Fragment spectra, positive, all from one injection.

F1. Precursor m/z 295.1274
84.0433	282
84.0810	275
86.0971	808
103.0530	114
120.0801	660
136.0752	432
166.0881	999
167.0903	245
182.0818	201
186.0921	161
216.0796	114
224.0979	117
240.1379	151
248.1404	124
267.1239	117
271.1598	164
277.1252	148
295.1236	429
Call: The ion is C14H19N2O5+. A better scan would help confirm this. RT 2.0 min.

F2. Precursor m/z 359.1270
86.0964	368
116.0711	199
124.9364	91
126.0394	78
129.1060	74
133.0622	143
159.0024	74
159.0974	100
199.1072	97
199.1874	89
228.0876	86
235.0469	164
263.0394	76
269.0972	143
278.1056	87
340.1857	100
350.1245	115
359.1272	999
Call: By mass alone: 116.0711 C5H10NO2+, 86.0964 C5H12N+. Often a marker: 86.0964 (leucine or isoleucine immonium); isomers are possible. No confident formula. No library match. RT 1.9 min.

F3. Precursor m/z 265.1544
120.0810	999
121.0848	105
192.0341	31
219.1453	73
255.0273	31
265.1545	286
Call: Tentatively Phenylalanylvaline, CC(C)C(NC(=O)C(N)Cc1ccccc1)C(=O)O or a related isomer (C14H20N2O3, [M+H]+). A better scan would help confirm this. Estimated probability 0.54. RT 2.1 min.
Peak assignments: 120.0810: C8H10N+ (loss of C6H11NO3); 265.1545: C14H21N2O3+ precursor
Ranked candidates for C14H20N2O3 [M+H]+: Phenylalanylvaline, CC(C)C(NC(=O)C(N)Cc1ccccc1)C(=O)O, p=29%; none of these, p=71%

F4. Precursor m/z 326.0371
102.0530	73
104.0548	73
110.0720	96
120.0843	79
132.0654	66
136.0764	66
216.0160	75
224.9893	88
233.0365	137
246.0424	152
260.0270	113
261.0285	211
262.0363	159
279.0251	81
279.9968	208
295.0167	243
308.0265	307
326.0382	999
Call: Likely Urothion, CSc1c(C(O)CO)sc2nc3nc(N)[nH]c(=O)c3nc12 (C11H11N5O3S2, [M+H]+). RT 2.0 min.

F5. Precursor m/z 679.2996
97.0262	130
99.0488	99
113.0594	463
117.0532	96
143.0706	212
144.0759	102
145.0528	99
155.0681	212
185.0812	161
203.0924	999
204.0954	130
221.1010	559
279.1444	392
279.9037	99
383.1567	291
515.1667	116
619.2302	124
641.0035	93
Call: Ion formula probably C27H51O19+. A better scan would help confirm this. RT 1.9 min.

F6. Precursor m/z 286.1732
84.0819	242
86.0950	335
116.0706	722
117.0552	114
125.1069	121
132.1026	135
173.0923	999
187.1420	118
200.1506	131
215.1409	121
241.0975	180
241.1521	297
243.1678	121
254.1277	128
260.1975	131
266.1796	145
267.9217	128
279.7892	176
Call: Precursor loses HNCO to 243.1678, CH3NO to 241.1521. By mass alone: 116.0706 C5H10NO2+. No confident formula. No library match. RT 1.9 min.

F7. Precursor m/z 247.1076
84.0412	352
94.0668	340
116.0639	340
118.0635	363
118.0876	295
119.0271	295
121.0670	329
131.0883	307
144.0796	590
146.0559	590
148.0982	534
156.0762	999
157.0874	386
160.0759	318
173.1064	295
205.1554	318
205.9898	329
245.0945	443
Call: Ion formula probably C13H15N2O3+. Some main peaks are unassigned, so the spectrum may be mixed. RT 1.9 min.

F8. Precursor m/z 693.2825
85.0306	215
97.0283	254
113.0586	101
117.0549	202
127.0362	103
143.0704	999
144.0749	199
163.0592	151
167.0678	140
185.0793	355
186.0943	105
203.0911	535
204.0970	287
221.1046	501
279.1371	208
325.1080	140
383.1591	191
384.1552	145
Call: By mass alone: 143.0704 C7H11O3+, 117.0549 C5H9O3+, 97.0283 C5H5O2+. No confident formula. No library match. RT 1.9 min.

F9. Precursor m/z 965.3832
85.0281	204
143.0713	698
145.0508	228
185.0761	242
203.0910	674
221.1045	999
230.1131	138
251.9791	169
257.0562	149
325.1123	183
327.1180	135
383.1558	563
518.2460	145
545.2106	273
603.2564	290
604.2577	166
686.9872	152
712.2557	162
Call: By mass alone: 145.0508 C7H5N4+, 85.0281 C4H5O2+. No confident formula. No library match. RT 2.0 min.

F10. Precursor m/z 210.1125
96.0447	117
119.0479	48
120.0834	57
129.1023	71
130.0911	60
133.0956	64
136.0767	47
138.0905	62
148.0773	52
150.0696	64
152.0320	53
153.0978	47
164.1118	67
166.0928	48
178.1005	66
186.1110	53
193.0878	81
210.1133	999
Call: The ion is C11H16NO3+. RT 2.0 min.

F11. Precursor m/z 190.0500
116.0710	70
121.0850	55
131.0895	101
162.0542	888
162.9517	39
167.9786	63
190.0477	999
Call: Precursor loses CO to 162.0542. Tentative formulas, best first: C10H8NO3+ 0.70. Top candidate: [M+H]+ of C10H7NO3. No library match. RT 1.8 min.

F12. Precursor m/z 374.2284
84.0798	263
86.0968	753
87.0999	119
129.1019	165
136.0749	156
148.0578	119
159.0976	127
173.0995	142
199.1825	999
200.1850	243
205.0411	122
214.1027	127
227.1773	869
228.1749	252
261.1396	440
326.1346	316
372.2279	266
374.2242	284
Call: Ion formula probably C17H32N3O6+. RT 2.0 min.

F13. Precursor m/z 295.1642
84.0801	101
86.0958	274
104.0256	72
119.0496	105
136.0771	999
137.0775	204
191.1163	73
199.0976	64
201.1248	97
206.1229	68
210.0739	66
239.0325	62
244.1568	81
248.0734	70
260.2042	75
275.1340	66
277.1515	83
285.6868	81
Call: Ion formula probably C15H23N2O4+. RT 2.0 min.

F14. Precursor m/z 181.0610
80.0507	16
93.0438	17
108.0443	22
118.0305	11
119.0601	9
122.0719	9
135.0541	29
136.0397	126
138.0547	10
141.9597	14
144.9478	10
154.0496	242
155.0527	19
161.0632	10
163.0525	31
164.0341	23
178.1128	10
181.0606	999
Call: Likely formula C8H8N2O3 ([M+H]+, ion C8H9N2O3+). A better scan would help confirm this. Estimated probability 0.88. RT 2.1 min.
Peak assignments: 93.0438: C5H5N2+ (loss of C3H4O3); 108.0443: C6H6NO+ (loss of C2H3NO2); 136.0397: C7H6NO2+ (loss of CH3NO); 138.0547: C7H8NO2+ (loss of HNCO); 154.0496: C7H8NO3+ (loss of HCN); 164.0341: C8H6NO3+ (loss of NH3); 181.0606: C8H9N2O3+ precursor
Ranked candidates for C8H8N2O3 [M+H]+: 2-(2-carbamoyl-4-pyridinyl)acetic acid, NC(=O)c1cc(CC(=O)O)ccn1, p=13%; 2-(6-carbamoyl-3-pyridinyl)acetic acid, NC(=O)c1ccc(CC(=O)O)cn1, p=8%; none of these, p=79%

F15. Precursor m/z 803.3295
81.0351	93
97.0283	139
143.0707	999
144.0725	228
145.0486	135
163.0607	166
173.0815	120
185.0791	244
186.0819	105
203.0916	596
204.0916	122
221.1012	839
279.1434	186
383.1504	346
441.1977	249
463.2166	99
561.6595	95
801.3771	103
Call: By mass alone: 143.0707 C7H11O3+, 97.0283 C5H5O2+. No confident formula. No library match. RT 2.0 min.

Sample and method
Organism: Homo sapiens
Mass spectrometer: maXis
Preparation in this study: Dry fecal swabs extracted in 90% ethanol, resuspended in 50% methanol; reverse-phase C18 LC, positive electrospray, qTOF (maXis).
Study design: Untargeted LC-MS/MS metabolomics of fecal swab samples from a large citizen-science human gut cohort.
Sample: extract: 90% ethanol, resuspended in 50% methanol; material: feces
Project: AmericanGut3K dataset
Keywords: Fecal
Repository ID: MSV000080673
